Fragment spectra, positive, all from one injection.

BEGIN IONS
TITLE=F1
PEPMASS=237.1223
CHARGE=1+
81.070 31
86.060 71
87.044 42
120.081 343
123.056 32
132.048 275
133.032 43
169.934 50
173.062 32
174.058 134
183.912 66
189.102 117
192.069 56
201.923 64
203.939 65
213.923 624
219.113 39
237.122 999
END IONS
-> Best ion formula, uncertain: C12H17N2O3+. This scan alone may not settle the call. It comes off at 0.8 min.

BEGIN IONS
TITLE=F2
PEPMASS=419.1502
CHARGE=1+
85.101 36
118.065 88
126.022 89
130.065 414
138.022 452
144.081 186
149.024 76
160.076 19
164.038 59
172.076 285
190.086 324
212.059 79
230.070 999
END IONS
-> Small ions: 144.081 C10H10N+, 130.065 C9H8N+, 118.065 C8H8N+. Possible markers: 130.065 (indole methylene). It comes off at 1.0 min.

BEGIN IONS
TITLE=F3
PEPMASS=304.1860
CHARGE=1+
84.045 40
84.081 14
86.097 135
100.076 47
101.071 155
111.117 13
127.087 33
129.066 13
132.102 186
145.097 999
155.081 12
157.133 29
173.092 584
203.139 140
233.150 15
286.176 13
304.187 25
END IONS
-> C13H26N3O5+; most likely C13H25N3O5 as [M+H]+. No structure assigned. It comes off at 1.1 min.
Peaks: 304.187: precursor | 203.139: C9H19N2O3+ loss of C4H7NO2 | 173.092: C7H13N2O3+ loss of C6H13NO2 | 145.097: C6H13N2O2+ loss of C7H13NO3 | 132.102: C6H14NO2+ loss of C7H12N2O3 | 101.071: C4H9N2O+ | 100.076: C5H10NO+ | 86.097: C5H12N+
Possible structures for C13H25N3O5 [M+H]+ (probability): 10% Thr-Ala-Leu, CC(C)CC(NC(=O)C(C)NC(=O)C(N)C(C)O)C(=O)O | 10% Thr-Ala-Ile, CCC(C)C(NC(=O)C(C)NC(=O)C(N)C(C)O)C(=O)O | 80% other

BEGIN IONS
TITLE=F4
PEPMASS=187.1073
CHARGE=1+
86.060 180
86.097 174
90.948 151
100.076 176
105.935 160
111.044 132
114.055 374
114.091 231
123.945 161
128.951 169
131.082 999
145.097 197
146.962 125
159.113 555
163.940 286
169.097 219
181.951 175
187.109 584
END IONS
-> C8H15N2O3+; most likely C8H14N2O3 as [M+H]+. No structure assigned. It comes off at 0.5 min.
Peaks: 187.109: precursor | 169.097: C8H13N2O2+ loss of H2O | 159.113: C7H15N2O2+ loss of CO | 145.097: C6H13N2O2+ loss of C2H2O | 131.082: C5H11N2O2+ loss of C3H4O | 114.091: C6H12NO+ loss of C2H3NO2 | 114.055: C5H8NO2+ loss of C3H7NO | 111.044: C6H7O2+ loss of C2H8N2O | 100.076: C5H10NO+ loss of C3H5NO2 | 86.097: C5H12N+ loss of C3H3NO3 | 86.060: C4H8NO+ loss of C4H7NO2

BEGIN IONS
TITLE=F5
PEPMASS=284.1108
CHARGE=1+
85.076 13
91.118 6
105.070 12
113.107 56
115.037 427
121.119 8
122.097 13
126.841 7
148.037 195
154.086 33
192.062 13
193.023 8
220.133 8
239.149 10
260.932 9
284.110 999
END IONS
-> Best ion formula, uncertain: C11H19NNaO6+. It comes off at 0.8 min.
Peaks: 284.110: precursor | 154.086: C8H12NO2+ loss of C3H7NaO4 | 148.037: C6H7NNaO2+ loss of C5H12O4 | 115.037: C3H8NaO3+ loss of C8H11NO3

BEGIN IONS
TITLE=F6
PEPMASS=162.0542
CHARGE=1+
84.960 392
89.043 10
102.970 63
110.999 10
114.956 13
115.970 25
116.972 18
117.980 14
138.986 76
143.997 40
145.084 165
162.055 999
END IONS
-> The ion is C9H8NO2+. May be an in-source fragment. It comes off at 1.5 min.

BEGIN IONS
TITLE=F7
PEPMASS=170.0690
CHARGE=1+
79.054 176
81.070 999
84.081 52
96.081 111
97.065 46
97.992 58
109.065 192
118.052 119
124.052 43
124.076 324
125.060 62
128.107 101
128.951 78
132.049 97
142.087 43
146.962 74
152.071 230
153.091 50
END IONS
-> Small ions: 125.060 C7H9O2+, 109.065 C7H9O+, 96.081 C6H10N+, 79.054 C6H7+. It comes off at 0.7 min.

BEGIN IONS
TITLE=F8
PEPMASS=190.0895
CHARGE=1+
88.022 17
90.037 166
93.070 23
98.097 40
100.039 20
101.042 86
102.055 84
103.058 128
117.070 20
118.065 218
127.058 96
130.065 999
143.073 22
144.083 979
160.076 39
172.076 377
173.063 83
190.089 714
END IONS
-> Best ion formula, uncertain: C8H16NO2S+. The call may need more than this one scan. It comes off at 1.0 min.

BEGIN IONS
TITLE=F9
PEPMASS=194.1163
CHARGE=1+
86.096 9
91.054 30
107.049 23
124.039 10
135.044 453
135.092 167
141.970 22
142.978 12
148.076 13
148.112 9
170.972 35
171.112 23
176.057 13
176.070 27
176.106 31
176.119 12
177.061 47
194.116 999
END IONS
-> Best ion formula, uncertain: C9H17NNaO2+. The call may need more than this one scan. It comes off at 0.7 min.

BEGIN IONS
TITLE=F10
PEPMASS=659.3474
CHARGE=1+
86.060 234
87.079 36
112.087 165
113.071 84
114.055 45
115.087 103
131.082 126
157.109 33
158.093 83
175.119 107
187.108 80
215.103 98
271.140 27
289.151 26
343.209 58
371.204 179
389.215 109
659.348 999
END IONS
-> Small ions: 131.082 C5H11N2O2+, 115.087 C5H11N2O+, 114.055 C5H8NO2+, 113.071 C5H9N2O+, 86.060 C4H8NO+. It comes off at 0.7 min.

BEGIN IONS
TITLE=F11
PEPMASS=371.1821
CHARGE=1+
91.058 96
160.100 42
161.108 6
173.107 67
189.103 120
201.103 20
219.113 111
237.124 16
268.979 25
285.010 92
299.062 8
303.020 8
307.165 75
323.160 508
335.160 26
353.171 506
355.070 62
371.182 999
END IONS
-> Precursor loses H2O to 353.171, CH2O2 + H2O to 307.165. Formula candidates: C17H27N2O7+, score 0.68; C18H23N6O3+, score 0.10. The first would be C17H26N2O7 as [M+H]+. Assuming C17H27N2O7+: assigned ions: 353.171 C17H25N2O6+, 335.160 C17H23N2O5+, 323.160 C16H23N2O5+, 307.165 C16H23N2O4+, 219.113 C12H15N2O2+, 189.103 C11H13N2O+, 173.107 C11H13N2+. It comes off at 1.0 min.

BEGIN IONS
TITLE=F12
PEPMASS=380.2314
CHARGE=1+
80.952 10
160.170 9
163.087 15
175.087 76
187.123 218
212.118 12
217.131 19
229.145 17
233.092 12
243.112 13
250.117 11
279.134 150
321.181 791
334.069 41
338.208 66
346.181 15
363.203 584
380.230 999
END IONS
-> Formula candidates: C21H31N3NaO2+, score 0.39. It comes off at 0.9 min.

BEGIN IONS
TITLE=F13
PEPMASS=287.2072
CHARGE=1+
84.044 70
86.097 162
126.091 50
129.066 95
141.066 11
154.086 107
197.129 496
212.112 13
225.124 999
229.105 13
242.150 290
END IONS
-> Precursor loses C2H7N to 242.150. Small ions: 129.066 C5H9N2O2+, 86.097 C5H12N+, 84.044 C4H6NO+. Possible markers: 86.097 (leucine or isoleucine immonium). Formula candidates: C13H27N4O3+, score 0.32. It comes off at 1.2 min.

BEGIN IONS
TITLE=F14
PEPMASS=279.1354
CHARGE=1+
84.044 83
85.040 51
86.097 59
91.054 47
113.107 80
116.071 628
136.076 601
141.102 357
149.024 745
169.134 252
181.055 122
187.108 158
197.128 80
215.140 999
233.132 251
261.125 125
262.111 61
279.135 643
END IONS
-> C14H19N2O4+; most likely C14H18N2O4 as [M+H]+. No structure assigned. It comes off at 0.7 min.
Peaks: 279.135: precursor | 261.125: C14H17N2O3+ loss of H2O | 197.128: C10H17N2O2+ loss of C4H2O2 | 187.108: C8H15N2O3+ loss of C6H4O | 149.024: C8H5O3+ loss of C6H14N2O | 141.102: C7H13N2O+ loss of C7H6O3 | 136.076: C8H10NO+ loss of C6H9NO3 | 116.071: C5H10NO2+ loss of C9H9NO2 | 113.107: C6H13N2+ loss of C8H6O4 | 91.054: C7H7+ loss of C7H12N2O4 | 86.097: C5H12N+ loss of C9H7NO4 | 85.040: C3H5N2O+ loss of C11H14O3 | 84.044: C4H6NO+ loss of C10H13NO3

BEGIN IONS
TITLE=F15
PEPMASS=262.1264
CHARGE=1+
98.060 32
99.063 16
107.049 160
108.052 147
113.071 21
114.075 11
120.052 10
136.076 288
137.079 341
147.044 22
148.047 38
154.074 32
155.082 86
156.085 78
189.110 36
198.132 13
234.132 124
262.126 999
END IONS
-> Best ion formula, uncertain: C14H17N2O3+. The selected precursor is its M+1 isotope peak. It comes off at 1.5 min.

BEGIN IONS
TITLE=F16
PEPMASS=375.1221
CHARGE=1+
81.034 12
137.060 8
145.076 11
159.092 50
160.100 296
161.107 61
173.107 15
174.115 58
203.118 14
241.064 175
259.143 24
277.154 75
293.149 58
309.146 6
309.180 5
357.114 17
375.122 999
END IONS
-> Small ions: 161.107 C10H13N2+, 159.092 C10H11N2+. Possible markers: 159.092 (tryptophan immonium). Formula candidates: C15H23N2O7S+, score 0.33. It comes off at 1.4 min.

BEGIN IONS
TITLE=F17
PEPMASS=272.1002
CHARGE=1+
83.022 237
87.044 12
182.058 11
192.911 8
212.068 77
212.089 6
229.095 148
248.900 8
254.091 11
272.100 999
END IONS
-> C12H15N3NaO3+; most likely C12H15N3O3 as [M+Na]+. No structure assigned. It comes off at 1.2 min.
Peaks: 272.100: precursor | 254.091: C12H13N3NaO2+ loss of H2O | 229.095: C11H14N2NaO2+ loss of HNCO | 212.068: C11H11NNaO2+ loss of CH4N2O | 182.058: C10H9NNaO+ loss of C2H6N2O2 | 87.044: C4H7O2+ loss of C8H8N3NaO

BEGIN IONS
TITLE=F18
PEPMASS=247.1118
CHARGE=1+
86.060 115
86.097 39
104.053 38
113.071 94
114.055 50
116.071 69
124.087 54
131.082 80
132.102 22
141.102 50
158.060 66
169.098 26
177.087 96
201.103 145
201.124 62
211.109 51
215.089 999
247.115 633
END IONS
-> Small ions: 131.082 C5H11N2O2+, 116.071 C5H10NO2+, 114.055 C5H8NO2+, 113.071 C5H9N2O+, 86.060 C4H8NO+. It comes off at 0.7 min.

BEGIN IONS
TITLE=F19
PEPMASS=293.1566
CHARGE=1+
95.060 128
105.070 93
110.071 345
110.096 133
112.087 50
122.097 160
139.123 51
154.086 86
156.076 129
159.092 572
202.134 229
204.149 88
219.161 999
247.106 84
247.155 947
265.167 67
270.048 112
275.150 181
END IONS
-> Small ions: 156.076 C6H10N3O2+, 122.097 C8H12N+, 110.096 C7H12N+, 110.071 C5H8N3+, 105.070 C8H9+, 95.060 C5H7N2+. Possible markers: 110.071 (histidine immonium). It comes off at 0.8 min.

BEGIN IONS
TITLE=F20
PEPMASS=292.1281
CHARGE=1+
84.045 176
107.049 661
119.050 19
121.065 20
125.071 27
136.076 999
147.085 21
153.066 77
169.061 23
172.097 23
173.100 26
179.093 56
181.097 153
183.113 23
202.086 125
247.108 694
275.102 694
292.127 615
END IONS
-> Precursor loses NH3 to 275.102. Formula candidates: C14H18N3O4+, score 0.81. The first would be C14H17N3O4 as [M+H]+. Assuming C14H18N3O4+: fragments: 275.102 C14H15N2O4+, 247.108 C13H15N2O3+, 202.086 C12H12NO2+, 181.097 C9H13N2O2+, 153.066 C7H9N2O2+, 136.076 C8H10NO+, 107.049 C7H7O+, 84.045 C4H6NO+. It comes off at 0.6 min.

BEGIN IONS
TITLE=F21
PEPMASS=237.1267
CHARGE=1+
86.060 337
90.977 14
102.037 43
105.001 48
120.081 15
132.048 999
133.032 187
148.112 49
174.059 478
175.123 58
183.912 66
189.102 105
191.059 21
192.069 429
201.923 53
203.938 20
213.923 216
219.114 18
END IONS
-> Best ion formula, uncertain: C9H21N2O3S+. It comes off at 0.9 min.
Peaks: 192.069: C7H14NO3S+ loss of C2H7N | 174.059: C7H12NO2S+ loss of C2H9NO | 133.032: C5H9O2S+ loss of C4H12N2O | 132.048: C5H10NOS+ loss of C4H11NO2 | 105.001: C3H5O2S+ loss of C6H16N2O | 102.037: C4H8NS+ loss of C5H13NO3 | 86.060: C4H8NO+ loss of C5H13NO2S

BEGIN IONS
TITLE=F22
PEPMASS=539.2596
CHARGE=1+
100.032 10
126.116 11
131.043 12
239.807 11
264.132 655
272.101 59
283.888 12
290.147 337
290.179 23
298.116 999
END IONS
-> Formula candidates: C26H39N2O10+, score 0.13. It comes off at 1.3 min.

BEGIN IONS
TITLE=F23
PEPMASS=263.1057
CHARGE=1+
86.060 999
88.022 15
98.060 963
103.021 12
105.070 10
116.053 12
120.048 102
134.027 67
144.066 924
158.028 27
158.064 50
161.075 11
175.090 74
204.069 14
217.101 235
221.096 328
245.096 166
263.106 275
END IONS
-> [M+H]+ of C10H18N2O4S; a weak lead is 2-acetamido-4-(2-acetamidoethylsulfanyl)butanoic acid, CC(=O)NCCSCCC(NC(C)=O)C(=O)O or something close to it. Class: Carboxylic acids and derivatives. It comes off at 0.7 min.
Peaks: 263.106: precursor | 245.096: C10H17N2O3S+ loss of H2O | 221.096: C8H17N2O3S+ loss of C2H2O | 217.101: C9H17N2O2S+ loss of CH2O2 | 175.090: C7H15N2OS+ loss of C3H4O3 | 158.064: C7H12NOS+ loss of C3H7NO3 | 144.066: C6H10NO3+ loss of C4H9NOS | 134.027: C4H8NO2S+ loss of C6H11NO2 | 120.048: C4H10NOS+ loss of C6H9NO3 | 98.060: C5H8NO+ loss of C5H11NO3S | 86.060: C4H8NO+ loss of C6H11NO3S
Possible structures for C10H18N2O4S [M+H]+ (probability): 37% 2-acetamido-4-(2-acetamidoethylsulfanyl)butanoic acid, CC(=O)NCCSCCC(NC(C)=O)C(=O)O | 63% other

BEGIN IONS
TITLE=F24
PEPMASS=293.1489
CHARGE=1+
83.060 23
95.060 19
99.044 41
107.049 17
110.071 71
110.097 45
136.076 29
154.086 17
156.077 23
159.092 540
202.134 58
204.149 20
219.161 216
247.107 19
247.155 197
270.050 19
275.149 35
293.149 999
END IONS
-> Small ions: 159.092 C10H11N2+, 136.076 C8H10NO+, 110.097 C7H12N+. Possible markers: 159.092 (tryptophan immonium). It comes off at 0.7 min.

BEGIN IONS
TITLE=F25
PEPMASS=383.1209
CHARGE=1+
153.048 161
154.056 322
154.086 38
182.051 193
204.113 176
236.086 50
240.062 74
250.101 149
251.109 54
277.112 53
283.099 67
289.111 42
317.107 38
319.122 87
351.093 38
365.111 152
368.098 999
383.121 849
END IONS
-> Precursor loses H2O to 365.111. Formula candidates: C16H23N4O3S2+, score 0.32. It comes off at 1.0 min.

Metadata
Sample origin: Amycolatopsis
Instrument: Q-Exactive
Study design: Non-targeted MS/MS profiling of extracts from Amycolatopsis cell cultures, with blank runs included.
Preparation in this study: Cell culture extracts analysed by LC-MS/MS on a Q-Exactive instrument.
Method: Q-Exactive LC-MS/MS
Material: cell culture extract
Study: Amycolatopsis Extracts
Tags: Amycolatopsis, LC-MS/MS, extracts
Repository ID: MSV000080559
